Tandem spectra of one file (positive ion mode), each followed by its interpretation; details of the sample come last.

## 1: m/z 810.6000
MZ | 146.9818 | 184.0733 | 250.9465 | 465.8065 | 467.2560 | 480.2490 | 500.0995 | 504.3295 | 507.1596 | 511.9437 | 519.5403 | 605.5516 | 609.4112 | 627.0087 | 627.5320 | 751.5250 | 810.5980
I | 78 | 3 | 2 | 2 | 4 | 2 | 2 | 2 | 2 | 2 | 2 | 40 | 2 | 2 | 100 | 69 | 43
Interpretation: Best ion formula, uncertain: C44H86NNaO8P+. A better scan would help confirm this. Eluted at 1338 s.

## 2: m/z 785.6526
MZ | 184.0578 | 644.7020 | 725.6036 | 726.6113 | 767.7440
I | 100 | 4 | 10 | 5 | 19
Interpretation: Ion formula C45H90N2O6P+; adduct and structure open. A better scan would help confirm this. Some main peaks are unassigned, so the spectrum may be mixed. Eluted at 1339 s.

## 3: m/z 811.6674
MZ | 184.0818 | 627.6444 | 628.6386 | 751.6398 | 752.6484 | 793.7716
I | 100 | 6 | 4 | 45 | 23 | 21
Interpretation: Best ion formula, uncertain: C47H92N2O6P+. A better scan would help confirm this. Eluted at 1347 s.

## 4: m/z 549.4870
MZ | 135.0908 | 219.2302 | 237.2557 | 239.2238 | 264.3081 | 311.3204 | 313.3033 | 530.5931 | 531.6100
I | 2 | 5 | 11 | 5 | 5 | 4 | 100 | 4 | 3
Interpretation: Ion formula C35H65O4+; adduct and structure open. A better scan would help confirm this. Some main peaks are unassigned, so the spectrum may be mixed. Eluted at 1349 s.

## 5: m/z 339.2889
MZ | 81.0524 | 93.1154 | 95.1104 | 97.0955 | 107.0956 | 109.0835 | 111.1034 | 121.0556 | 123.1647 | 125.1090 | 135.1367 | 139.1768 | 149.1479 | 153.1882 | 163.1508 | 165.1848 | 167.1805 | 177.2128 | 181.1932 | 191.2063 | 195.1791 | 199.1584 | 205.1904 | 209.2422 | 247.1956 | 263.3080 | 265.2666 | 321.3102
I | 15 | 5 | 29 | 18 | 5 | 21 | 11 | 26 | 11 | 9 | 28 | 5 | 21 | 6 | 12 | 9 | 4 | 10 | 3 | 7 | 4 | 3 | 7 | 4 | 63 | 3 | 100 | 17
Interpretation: Ion formula C21H39O3+; adduct and structure open. A better scan would help confirm this. Some main peaks are unassigned, so the spectrum may be mixed. Eluted at 1355 s.

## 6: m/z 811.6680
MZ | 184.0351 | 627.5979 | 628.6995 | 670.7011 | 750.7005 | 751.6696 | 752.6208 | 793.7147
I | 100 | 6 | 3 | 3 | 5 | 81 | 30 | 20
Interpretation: Best ion formula, uncertain: C47H92N2O6P+. A better scan would help confirm this. Eluted at 1356 s.

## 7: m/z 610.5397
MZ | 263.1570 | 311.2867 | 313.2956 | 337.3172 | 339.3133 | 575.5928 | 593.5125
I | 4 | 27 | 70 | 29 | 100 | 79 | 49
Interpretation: Ion formula C37H72NO5+; adduct and structure open. A better scan would help confirm this. Eluted at 1357 s.

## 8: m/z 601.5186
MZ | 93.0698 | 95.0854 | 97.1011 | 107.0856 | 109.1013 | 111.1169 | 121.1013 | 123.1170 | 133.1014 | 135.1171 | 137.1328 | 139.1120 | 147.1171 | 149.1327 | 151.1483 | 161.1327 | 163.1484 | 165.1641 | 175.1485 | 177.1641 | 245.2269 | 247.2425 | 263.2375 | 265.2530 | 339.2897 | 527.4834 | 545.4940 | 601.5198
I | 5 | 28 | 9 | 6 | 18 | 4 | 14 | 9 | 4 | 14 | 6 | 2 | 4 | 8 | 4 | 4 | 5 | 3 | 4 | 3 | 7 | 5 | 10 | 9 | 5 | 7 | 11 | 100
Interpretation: Main product ions: 109.1013 C8H13+, 95.0854 C7H11+. Best ion formula, uncertain: C39H69O4+. Eluted at 1359 s.

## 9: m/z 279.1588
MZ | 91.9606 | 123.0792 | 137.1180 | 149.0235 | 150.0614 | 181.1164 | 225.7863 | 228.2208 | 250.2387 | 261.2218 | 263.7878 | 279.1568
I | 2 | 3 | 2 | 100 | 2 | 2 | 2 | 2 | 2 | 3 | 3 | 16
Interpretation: Ion C16H23O4+, likely [M+H]+ of C16H22O4; structure open. Likely class: Benzene and substituted derivatives. Eluted at 1360 s.
Possible structures for C16H22O4 [M+H]+ (probability): Dibutyl phthalate, CCCCOC(=O)c1ccccc1C(=O)OCCCC 23%; Diisobutyl phthalate, CC(C)COC(=O)c1ccccc1C(=O)OCC(C)C 9%; Octyl hydrogen phthalate, CCCCCCCCOC(=O)c1ccccc1C(=O)O 6%; something else 62%

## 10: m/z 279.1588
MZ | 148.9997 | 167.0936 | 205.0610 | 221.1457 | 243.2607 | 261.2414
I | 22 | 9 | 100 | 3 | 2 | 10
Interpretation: Best ion formula, uncertain: C16H23O4+. A better scan would help confirm this. Some main peaks are unassigned, so the spectrum may be mixed. Eluted at 1360 s.

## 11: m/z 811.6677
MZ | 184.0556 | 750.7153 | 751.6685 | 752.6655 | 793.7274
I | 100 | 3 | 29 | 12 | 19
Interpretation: Ion formula C47H92N2O6P+; adduct and structure open. A better scan would help confirm this. Some main peaks are unassigned, so the spectrum may be mixed. Eluted at 1364 s.

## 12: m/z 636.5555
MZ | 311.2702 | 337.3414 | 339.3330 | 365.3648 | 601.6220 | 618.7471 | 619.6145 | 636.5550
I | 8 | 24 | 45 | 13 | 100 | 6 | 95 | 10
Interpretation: Reads as inorganic or metal-containing ion. Eluted at 1367 s.

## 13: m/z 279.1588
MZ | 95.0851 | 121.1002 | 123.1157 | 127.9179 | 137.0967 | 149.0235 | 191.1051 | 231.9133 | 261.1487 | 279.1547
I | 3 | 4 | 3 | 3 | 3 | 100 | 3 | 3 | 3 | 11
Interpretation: Tentatively Dibutyl phthalate, CCCCOC(=O)c1ccccc1C(=O)OCCCC or a related isomer (C16H22O4, [M+H]+). Likely class: Benzene and substituted derivatives. Eluted at 1369 s.
Possible structures for C16H22O4 [M+H]+ (probability): Dibutyl phthalate, CCCCOC(=O)c1ccccc1C(=O)OCCCC 51%; Diisobutyl phthalate, CC(C)COC(=O)c1ccccc1C(=O)OCC(C)C 7%; MEHP, CCCCC(CC)COC(=O)c1ccccc1C(=O)O 5%; something else 37%

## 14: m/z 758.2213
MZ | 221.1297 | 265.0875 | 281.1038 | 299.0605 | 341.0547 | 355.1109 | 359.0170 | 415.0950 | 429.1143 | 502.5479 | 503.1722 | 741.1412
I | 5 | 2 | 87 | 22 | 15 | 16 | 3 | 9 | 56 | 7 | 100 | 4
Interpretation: Reads as siloxane background ion. A better scan would help confirm this. Eluted at 1371 s.

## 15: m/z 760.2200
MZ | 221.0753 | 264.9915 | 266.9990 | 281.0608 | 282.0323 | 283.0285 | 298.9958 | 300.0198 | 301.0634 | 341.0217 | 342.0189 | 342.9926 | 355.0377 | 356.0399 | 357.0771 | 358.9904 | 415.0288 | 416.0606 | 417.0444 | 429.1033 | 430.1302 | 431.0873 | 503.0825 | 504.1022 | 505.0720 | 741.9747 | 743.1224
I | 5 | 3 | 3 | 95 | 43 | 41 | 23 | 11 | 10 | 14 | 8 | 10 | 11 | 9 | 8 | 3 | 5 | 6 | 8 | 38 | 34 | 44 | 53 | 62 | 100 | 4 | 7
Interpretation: Reads as siloxane background ion. A better scan would help confirm this. Eluted at 1371 s.

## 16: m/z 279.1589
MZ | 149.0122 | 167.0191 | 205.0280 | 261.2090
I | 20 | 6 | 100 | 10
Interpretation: Ion formula C16H23O4+; adduct and structure open. A better scan would help confirm this. Some main peaks are unassigned, so the spectrum may be mixed. Eluted at 1378 s.

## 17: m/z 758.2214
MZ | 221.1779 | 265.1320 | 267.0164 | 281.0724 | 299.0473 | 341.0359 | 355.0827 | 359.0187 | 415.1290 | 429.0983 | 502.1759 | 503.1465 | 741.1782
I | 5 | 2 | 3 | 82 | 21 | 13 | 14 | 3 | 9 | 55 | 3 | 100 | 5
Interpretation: Reads as siloxane background ion. A better scan would help confirm this. Eluted at 1380 s.

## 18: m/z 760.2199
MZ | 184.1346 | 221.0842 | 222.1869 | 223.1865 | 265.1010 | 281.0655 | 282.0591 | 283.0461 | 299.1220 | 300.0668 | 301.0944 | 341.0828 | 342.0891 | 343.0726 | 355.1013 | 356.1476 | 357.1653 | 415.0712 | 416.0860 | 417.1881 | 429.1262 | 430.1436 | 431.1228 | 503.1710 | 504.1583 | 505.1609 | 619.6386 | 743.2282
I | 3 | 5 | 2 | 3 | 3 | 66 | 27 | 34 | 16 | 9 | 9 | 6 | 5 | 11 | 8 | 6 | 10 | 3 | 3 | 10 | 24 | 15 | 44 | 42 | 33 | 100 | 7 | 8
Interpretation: Reads as siloxane background ion. A better scan would help confirm this. Eluted at 1380 s.

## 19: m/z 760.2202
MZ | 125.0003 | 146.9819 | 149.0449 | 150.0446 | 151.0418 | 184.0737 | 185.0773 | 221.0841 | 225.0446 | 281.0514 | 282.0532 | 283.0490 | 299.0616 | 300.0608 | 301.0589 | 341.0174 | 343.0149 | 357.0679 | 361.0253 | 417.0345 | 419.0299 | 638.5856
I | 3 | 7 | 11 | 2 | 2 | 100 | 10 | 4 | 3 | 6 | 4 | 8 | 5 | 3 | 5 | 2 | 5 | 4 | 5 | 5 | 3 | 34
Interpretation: Reads as siloxane background ion. A better scan would help confirm this. Eluted at 1383 s.

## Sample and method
Organism: Homo sapiens
Mass spectrometer: LTQ Orbitrap Velos
Material: hepatocarcinoma cell line cells
Treatment: Ebola virus infection
Time: 24 h
Extract: chloroform/methanol lipid phase (MPLEx)
Method: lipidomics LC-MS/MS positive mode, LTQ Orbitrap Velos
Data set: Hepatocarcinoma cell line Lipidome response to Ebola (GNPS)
